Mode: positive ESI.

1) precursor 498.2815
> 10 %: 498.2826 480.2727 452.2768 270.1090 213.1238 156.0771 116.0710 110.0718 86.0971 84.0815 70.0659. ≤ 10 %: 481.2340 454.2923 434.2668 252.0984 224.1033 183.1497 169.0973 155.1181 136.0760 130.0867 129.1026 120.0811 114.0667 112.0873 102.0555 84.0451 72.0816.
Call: Best ion formula, uncertain: C24H40N3O8+. Class: Carboxylic acids and derivatives. A better scan would help confirm this. Confidence 0.76. Elutes at 556 s.
Peak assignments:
  70.0659: C4H8N+
  72.0816: C4H10N+
  84.0451: C4H6NO+
  84.0815: C5H10N+
  86.0971: C5H12N+
  102.0555: C4H8NO2+
  110.0718: C5H8N3+
  112.0873: C5H10N3+
  114.0667: C4H8N3O+
  116.0710: C5H10NO2+
  120.0811: C8H10N+
  129.1026: C6H13N2O+
  130.0867: C6H12NO2+
  136.0760: C8H10NO+
  155.1181: C8H15N2O+
  156.0771: C6H10N3O2+
  183.1497: C10H19N2O+
  213.1238: C10H17N2O3+
  224.1033: C10H14N3O3+
  252.0984: C11H14N3O4+
  270.1090: C11H16N3O5+
  434.2668: C23H36N3O5+ (loss of CH2O2 + H2O)
  452.2768: C23H38N3O6+ (loss of CH2O2)
  454.2923: C23H40N3O6+ (loss of CO2)
  480.2727: C24H38N3O7+ (loss of H2O)
  498.2826: C24H40N3O8+ precursor

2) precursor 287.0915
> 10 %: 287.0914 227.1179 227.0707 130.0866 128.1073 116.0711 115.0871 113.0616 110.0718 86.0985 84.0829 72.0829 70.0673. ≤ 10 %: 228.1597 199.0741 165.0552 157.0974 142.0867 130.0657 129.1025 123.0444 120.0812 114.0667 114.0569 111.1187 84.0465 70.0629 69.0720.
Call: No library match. No formula scored well. Losses from the precursor: C2H4O2 to 227.0707. Fragments with one fitting formula: 130.0657 C9H8N+, 120.0812 C8H10N+, 116.0711 C5H10NO2+, 115.0871 C5H11N2O+, 114.0667 C4H8N3O+, 110.0718 C5H8N3+. Elutes at 557 s.

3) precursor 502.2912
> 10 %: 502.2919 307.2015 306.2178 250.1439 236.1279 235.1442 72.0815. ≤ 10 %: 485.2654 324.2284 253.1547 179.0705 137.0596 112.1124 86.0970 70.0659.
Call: Likely formula C27H39N3O6 ([M+H]+, ion C27H40N3O6+). Elutes at 558 s.

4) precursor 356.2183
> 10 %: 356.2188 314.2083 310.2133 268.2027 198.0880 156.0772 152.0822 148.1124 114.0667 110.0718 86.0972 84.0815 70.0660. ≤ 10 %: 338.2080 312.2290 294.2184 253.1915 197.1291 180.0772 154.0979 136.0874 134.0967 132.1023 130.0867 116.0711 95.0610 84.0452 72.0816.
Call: Tentatively N(alpha)-acetyl-N(tele)-(1,4-dihydroxynonan-3-yl)-histidine, CCCCCC(O)C(CCO)n1cnc(CC(NC(C)=O)C(=O)O)c1 (C17H29N3O5, [M+H]+). Confidence 0.56. Elutes at 557 s.
Peak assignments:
  70.0660: C4H8N+
  72.0816: C4H10N+
  84.0452: C4H6NO+
  84.0815: C5H10N+
  86.0972: C5H12N+
  95.0610: C5H7N2+
  110.0718: C5H8N3+
  114.0667: C4H8N3O+
  116.0711: C5H10NO2+
  130.0867: C6H12NO2+
  132.1023: C6H14NO2+
  134.0967: C9H12N+
  136.0874: C7H10N3+
  148.1124: C10H14N+
  152.0822: C7H10N3O+
  154.0979: C7H12N3O+
  156.0772: C6H10N3O2+
  180.0772: C8H10N3O2+
  197.1291: C10H17N2O2+
  198.0880: C8H12N3O3+
  253.1915: C14H25N2O2+
  268.2027: C14H26N3O2+ (loss of C3H4O3)
  294.2184: C16H28N3O2+ (loss of CH2O3)
  310.2133: C16H28N3O3+ (loss of CH2O2)
  312.2290: C16H30N3O3+ (loss of CO2)
  314.2083: C15H28N3O4+ (loss of C2H2O)
  338.2080: C17H28N3O4+ (loss of H2O)
  356.2188: C17H30N3O5+ precursor
Chance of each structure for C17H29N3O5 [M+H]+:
  N(alpha)-acetyl-N(tele)-(1,4-dihydroxynonan-3-yl)-histidine, CCCCCC(O)C(CCO)n1cnc(CC(NC(C)=O)C(=O)O)c1 0.56
  none of these 0.44

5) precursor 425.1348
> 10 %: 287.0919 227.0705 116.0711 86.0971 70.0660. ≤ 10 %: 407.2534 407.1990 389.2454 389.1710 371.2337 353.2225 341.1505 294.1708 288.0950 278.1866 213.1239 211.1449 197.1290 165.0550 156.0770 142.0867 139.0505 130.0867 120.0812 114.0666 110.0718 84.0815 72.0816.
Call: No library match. Ranked ion formulas (unconfirmed): C22H21N2O7+ 0.58. Top candidate: [M+H]+ of C22H20N2O7. Assuming C22H21N2O7+: fragment formulas: 287.0919 C16H15O5+, 227.0705 C14H11O3+, 116.0711 C5H10NO2+, 86.0971 C5H12N+, 84.0815 C5H10N+, 72.0816 C4H10N+, 70.0660 C4H8N+. Elutes at 557 s.

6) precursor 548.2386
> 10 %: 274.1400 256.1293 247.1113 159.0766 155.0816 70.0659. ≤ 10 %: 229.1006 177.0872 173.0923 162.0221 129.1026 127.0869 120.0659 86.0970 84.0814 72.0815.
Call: Best ion formula, uncertain: C22H38N5O9S+. Confidence 0.77. Elutes at 558 s.
Peak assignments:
  70.0659: C4H8N+
  86.0970: C5H12N+
  127.0869: C6H11N2O+
  155.0816: C7H11N2O2+
  159.0766: C6H11N2O3+
  177.0872: C6H13N2O4+

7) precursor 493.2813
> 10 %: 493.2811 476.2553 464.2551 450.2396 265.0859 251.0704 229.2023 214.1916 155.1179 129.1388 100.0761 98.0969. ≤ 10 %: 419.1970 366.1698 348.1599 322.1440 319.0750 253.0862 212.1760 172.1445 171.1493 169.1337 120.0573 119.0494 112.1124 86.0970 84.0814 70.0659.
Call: Tentatively O=C1C2c3cc(ccc3OC2c2ccc(O)cc2)C2CC(O)=NCCCN1CCCCNCCCN2 or a related isomer (C28H36N4O4, [M+H]+). Class: 2-arylbenzofuran flavonoids. Confidence 0.52. Elutes at 556 s.
Peak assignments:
  70.0659: C4H8N+
  84.0814: C5H10N+
  86.0970: C5H12N+
  98.0969: C6H12N+
  100.0761: C5H10NO+
  112.1124: C7H14N+
  119.0494: C8H7O+
  129.1388: C7H17N2+
  155.1179: C8H15N2O+
  169.1337: C9H17N2O+
  171.1493: C9H19N2O+
  212.1760: C11H22N3O+
  214.1916: C11H24N3O+
  229.2023: C11H25N4O+
  251.0704: C16H11O3+
  253.0862: C16H13O3+
  348.1599: C22H22NO3+
  419.1970: C25H27N2O4+ (loss of C3H10N2)
  450.2396: C26H32N3O4+ (loss of C2H5N)
  464.2551: C27H34N3O4+ (loss of CH3N)
  476.2553: C28H34N3O4+ (loss of NH3)
  493.2811: C28H37N4O4+ precursor
Chance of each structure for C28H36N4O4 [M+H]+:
  O=C1C2c3cc(ccc3OC2c2ccc(O)cc2)C2CC(O)=NCCCN1CCCCNCCCN2 0.35
  O=C1CC2NCCCNCCCCN(CCCN1)C(=O)C=Cc1ccc(O)c(c1)Oc1ccc2cc1 0.12
  O=C1CC2NCCCNCCCCN(CCCN1)C(=O)C1c3c(cccc32)OC1c1ccc(O)cc1 0.11
  O=C1CC2NCCCCNCCCN(CCCN1)C(=O)C1c3cc2ccc3OC1c1ccc(O)cc1 0.06
  none of these 0.36

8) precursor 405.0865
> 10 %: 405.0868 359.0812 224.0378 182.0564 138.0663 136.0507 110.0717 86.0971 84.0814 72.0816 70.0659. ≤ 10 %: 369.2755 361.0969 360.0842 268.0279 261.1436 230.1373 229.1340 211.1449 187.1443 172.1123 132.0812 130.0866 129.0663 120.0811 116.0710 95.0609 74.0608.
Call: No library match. Ranked ion formulas (unconfirmed): C17H17N4O6S+ 0.51; C20H14ClN6O2+ 0.15. Top candidate: [M+H]+ of C17H16N4O6S. Assuming C17H17N4O6S+: fragments: 359.0812 C16H15N4O4S+, 229.1340 C14H17N2O+, 182.0564 C7H8N3O3+, 172.1123 C12H14N+, 138.0663 C6H8N3O+, 136.0507 C6H6N3O+, 116.0710 C5H10NO2+, 110.0717 C5H8N3+, 95.0609 C5H7N2+, 84.0814 C5H10N+, 74.0608 C3H8NO+, 72.0816 C4H10N+, 70.0659 C4H8N+. Losses from the precursor: CH2O2 to 359.0812. Elutes at 558 s.

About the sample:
Source given for the study: C57BL/6
Acquired on: Q-Exactive
Study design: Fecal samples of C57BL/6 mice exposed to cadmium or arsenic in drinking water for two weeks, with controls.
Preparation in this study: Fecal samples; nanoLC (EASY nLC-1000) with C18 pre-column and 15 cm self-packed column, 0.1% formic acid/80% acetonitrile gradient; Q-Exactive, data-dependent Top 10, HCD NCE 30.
Run details: method: nanoLC Q-Exactive positive DDA
Dataset: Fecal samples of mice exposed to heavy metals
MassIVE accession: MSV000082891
